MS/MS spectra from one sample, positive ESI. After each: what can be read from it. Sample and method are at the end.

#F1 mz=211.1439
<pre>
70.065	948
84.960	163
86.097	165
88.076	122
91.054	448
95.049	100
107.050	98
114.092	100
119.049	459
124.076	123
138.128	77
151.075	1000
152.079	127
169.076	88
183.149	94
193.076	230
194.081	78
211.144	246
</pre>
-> Tentatively Cyclo(proline-leucine), CC(C)CC1NC(=O)C2CCCN2C1=O or a related isomer (C11H18N2O2, [M+H]+). Class: Carboxylic acids and derivatives. Eluted at 461 s.
Candidates for C11H18N2O2 [M+H]+, with the chance of each: Cyclo(proline-leucine), CC(C)CC1NC(=O)C2CCCN2C1=O 19%; none of these 81%
Annotated peaks: 211.144 C11H19N2O2+ precursor; 183.149 C10H19N2O+ loss of CO; 151.075 C9H11O2+ loss of C2H8N2; 138.128 C9H16N+ loss of C2H3NO2; 124.076 C7H10NO+ loss of C4H9NO; 119.049 C8H7O+ loss of C3H12N2O; 114.092 C6H12NO+ loss of C5H7NO; 107.050 C7H7O+; 95.049 C6H7O+; 91.054 C7H7+; 88.076 C4H10NO+; 86.097 C5H12N+; 70.065 C4H8N+

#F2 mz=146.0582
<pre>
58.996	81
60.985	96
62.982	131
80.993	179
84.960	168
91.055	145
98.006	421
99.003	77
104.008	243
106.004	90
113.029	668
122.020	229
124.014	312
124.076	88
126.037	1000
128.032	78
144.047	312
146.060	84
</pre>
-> Best ion formula, uncertain: C9H8NO+. Some main peaks are unassigned, so the spectrum may be mixed. Eluted at 458 s.

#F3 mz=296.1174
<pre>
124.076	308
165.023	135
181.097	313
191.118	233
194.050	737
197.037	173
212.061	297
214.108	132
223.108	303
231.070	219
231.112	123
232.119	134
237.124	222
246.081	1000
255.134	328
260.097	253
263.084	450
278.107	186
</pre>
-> Reads as metal adduct ion. Eluted at 456 s.

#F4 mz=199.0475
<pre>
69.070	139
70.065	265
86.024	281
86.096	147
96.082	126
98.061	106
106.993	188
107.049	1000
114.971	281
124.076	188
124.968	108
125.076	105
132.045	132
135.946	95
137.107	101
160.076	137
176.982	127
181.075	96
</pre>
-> The ion is C9H8N2NaO2+. Another ion of the same compound would help confirm this. Eluted at 463 s.

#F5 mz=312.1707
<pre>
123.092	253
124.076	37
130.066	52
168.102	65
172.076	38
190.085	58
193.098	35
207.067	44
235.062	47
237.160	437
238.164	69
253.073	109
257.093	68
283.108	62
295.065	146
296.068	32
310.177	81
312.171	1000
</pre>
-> Best ion formula, uncertain: C18H22N3O2+. Eluted at 460 s.

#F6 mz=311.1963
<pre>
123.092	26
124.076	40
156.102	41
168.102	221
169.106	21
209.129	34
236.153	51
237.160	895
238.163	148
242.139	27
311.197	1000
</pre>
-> Likely formula C16H26N2O4 ([M+H]+, ion C16H27N2O4+). Eluted at 453 s.
Annotated peaks: 311.197 C16H27N2O4+ precursor; 237.160 C13H21N2O2+ loss of C3H6O2; 168.102 C9H14NO2+; 156.102 C8H14NO2+; 124.076 C7H10NO+

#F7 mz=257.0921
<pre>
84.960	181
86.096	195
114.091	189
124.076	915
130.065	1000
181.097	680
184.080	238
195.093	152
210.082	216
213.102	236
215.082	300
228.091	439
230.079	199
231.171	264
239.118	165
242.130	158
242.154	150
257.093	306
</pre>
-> Likely formula C14H12N2O3 ([M+H]+, ion C14H13N2O3+). Eluted at 465 s.

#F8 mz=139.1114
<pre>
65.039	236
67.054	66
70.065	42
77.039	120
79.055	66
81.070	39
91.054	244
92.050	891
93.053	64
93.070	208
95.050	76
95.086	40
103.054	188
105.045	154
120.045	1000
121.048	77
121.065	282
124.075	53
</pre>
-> Likely formula C9H14O ([M+H]+, ion C9H15O+). Some main peaks are unassigned, so the spectrum may be mixed. Eluted at 448 s.

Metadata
Organism or sample type: Streptomyces
Instrument: maXis
Preparation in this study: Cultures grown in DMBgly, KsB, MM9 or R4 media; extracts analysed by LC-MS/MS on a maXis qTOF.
Sample: strain: SW4; medium: R4
Data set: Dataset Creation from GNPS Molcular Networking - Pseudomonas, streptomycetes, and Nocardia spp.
